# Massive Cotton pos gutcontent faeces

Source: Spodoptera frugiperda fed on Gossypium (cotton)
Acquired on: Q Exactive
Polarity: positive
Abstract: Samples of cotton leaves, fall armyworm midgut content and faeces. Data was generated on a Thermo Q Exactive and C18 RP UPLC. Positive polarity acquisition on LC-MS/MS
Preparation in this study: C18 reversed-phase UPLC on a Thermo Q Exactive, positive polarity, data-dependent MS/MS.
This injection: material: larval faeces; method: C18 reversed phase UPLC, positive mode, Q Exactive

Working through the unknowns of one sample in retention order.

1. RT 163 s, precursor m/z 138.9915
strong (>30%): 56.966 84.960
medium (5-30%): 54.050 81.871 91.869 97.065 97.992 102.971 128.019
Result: Likely inorganic or metal-containing ion.

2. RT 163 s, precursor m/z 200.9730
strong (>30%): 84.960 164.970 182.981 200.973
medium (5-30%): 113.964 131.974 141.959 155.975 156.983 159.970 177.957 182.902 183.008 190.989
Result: Likely inorganic or metal-containing ion.

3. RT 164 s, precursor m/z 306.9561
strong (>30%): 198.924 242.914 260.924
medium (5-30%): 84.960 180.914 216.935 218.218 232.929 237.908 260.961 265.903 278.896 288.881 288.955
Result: Likely inorganic or metal-containing ion.
